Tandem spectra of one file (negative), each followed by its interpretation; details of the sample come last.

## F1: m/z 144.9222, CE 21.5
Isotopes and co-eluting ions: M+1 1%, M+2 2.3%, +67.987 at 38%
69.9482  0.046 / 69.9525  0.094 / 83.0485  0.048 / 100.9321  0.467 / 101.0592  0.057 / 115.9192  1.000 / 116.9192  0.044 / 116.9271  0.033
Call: Likely inorganic or metal-containing ion. Eluted at 24.7 min.

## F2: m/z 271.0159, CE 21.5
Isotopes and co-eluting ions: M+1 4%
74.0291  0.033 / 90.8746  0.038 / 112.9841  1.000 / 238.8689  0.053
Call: Likely inorganic or metal-containing ion. Eluted at 24.7 min.

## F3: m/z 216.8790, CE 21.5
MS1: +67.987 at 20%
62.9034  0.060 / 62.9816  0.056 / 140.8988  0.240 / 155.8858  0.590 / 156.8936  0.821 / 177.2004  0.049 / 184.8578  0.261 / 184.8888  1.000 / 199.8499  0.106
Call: Likely inorganic or metal-containing ion. Eluted at 24.7 min.

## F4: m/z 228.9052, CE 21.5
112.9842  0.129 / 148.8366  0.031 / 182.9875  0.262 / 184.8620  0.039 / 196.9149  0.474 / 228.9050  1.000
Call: Likely inorganic or metal-containing ion. Eluted at 24.7 min.

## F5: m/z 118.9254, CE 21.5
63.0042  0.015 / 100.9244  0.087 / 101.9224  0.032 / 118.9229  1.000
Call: Likely inorganic or metal-containing ion. The spectrum may be mixed. Eluted at 24.7 min.

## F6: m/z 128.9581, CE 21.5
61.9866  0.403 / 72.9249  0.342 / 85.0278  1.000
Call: Likely inorganic or metal-containing ion. This scan alone may not settle the call. The spectrum may be mixed. Eluted at 24.7 min.

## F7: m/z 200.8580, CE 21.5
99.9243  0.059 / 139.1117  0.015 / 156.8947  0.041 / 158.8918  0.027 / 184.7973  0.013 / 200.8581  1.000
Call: Likely inorganic or metal-containing ion. Eluted at 24.7 min.

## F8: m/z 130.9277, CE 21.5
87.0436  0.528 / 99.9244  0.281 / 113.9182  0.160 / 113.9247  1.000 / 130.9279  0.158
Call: Likely inorganic or metal-containing ion. The spectrum may be mixed. Eluted at 24.7 min.

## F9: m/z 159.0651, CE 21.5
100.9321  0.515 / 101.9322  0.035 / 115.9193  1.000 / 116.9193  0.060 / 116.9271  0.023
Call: Likely inorganic or metal-containing ion. The spectrum may be mixed. Eluted at 24.7 min.

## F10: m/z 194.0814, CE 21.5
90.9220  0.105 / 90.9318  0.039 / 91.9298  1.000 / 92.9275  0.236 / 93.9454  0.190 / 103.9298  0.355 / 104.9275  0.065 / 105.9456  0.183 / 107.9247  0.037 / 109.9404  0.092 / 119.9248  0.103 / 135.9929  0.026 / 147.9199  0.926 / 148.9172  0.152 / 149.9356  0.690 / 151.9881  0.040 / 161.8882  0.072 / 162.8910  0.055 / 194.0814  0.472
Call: Likely inorganic or metal-containing ion. The spectrum may be mixed. Eluted at 24.7 min.

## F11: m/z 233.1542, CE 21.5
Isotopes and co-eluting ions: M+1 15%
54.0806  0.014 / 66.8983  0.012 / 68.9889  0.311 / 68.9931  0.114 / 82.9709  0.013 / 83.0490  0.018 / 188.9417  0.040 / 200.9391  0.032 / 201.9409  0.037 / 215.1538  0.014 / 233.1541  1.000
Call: Likely inorganic or metal-containing ion. This scan alone may not settle the call. Eluted at 24.7 min.

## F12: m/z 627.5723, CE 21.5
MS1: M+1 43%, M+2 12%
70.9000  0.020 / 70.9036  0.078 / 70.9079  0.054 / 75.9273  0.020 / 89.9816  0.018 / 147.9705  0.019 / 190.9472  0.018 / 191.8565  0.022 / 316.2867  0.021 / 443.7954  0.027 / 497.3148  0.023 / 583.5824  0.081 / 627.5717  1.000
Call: Likely inorganic or metal-containing ion. Eluted at 24.7 min.

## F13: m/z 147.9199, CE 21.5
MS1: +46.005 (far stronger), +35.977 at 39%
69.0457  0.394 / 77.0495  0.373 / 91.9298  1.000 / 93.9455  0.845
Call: Likely inorganic or metal-containing ion. Eluted at 24.7 min.

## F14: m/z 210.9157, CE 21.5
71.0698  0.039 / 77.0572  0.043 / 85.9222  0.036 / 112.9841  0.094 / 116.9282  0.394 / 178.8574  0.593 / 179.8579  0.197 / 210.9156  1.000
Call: Likely inorganic or metal-containing ion. Eluted at 24.7 min.

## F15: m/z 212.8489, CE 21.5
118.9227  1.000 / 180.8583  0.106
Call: Likely inorganic or metal-containing ion. The spectrum may be mixed. Eluted at 24.7 min.

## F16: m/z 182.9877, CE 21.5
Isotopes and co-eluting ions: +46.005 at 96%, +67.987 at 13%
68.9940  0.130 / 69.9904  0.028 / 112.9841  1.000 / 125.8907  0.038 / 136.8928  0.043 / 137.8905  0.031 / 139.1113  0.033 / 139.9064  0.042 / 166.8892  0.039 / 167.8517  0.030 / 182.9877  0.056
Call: Likely inorganic or metal-containing ion. Eluted at 24.8 min.

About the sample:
Organism or sample type: Solanum lycopersicum
MS platform: Thermo Q Exactive Plus Orbitrap
Treatment: control (no waterlogging)
Method: C30 reversed phase, negative mode
Material: roots
Extract: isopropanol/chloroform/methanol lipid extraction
Strain: Moneymaker
Sample: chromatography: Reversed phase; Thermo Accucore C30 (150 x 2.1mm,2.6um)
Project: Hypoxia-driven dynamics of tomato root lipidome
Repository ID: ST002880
